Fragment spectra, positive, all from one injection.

{"title": "F1", "precursorMz": 1037.8329, "msms": [[977.759, 999, "C65H101O6+ (C2H8N2 lost)"], [901.722, 200, "C59H97O6+ (C8H12N2 lost)"], [1037.828, 135, "precursor"]]}
Result: Tentative composition C67H109N2O6+. Another ion of the same compound would help confirm this. Confidence 0.62. Retention 614 s.

{"title": "F2", "precursorMz": 695.5696, "msms": [[695.574, 999, "precursor"], [369.352, 618, "C27H45+"], [580.540, 321], [690.623, 154], [327.229, 51]]}
Result: Probably CE 20:4, C47H76O2, as [M+Na]+. Confidence 0.78. Retention 636 s.

{"title": "F3", "precursorMz": 864.8086, "msms": [[864.798, 999, "precursor"], [324.327, 156, "C21H42NO+"], [591.535, 155, "C38H71O4+"], [565.519, 97, "C36H69O4+"], [324.226, 93], [577.523, 84], [563.505, 67, "C36H67O4+"], [579.539, 52], [593.552, 34, "C38H73O4+"], [307.210, 30, "C15H31O6+"], [806.574, 27], [551.502, 26, "C35H67O4+"], [605.548, 26, "C39H73O4+"], [289.200, 19, "C15H29O5+"]]}
Result: Tentative composition C54H106NO6+. A better scan would help confirm this. Confidence 0.74. Retention 642 s.

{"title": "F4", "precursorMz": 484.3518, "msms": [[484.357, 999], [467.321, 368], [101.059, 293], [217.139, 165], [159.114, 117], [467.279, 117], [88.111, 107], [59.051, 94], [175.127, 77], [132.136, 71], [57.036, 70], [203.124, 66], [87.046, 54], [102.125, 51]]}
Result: By mass alone: 88.111 C5H14N+. No formula scored well. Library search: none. Retention 648 s.

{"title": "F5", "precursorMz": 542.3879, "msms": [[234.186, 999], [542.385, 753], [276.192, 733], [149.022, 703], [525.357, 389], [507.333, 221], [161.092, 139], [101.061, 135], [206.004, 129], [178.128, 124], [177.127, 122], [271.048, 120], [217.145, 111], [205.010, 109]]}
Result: Mass differences fit NH3 to 525.357. By mass alone: 161.092 C6H13N2O3+. No formula scored well. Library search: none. Retention 651 s.

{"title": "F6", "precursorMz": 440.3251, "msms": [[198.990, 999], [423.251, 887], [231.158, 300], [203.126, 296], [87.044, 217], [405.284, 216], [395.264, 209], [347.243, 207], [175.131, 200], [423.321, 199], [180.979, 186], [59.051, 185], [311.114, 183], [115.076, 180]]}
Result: By mass alone: 115.076 C6H11O2+, 87.044 C4H7O2+. No formula scored well. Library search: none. Retention 676 s.

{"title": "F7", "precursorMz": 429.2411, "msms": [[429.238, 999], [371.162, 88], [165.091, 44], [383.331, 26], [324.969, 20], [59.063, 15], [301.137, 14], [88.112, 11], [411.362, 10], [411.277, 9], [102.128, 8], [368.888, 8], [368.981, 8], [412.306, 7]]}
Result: By mass alone: 102.128 C6H16N+, 88.112 C5H14N+. No formula scored well. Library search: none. Retention 683 s.

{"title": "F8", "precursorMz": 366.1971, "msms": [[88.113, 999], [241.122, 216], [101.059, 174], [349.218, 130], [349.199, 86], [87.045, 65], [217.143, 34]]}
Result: By mass alone: 88.113 C5H14N+, 87.045 C4H7O2+. No formula scored well. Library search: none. Retention 752 s.

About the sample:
Source: Mus musculus
Sample metadata: method: QTOF positive mode; sex: male; time: 1 year old; material: retinal tissue
Data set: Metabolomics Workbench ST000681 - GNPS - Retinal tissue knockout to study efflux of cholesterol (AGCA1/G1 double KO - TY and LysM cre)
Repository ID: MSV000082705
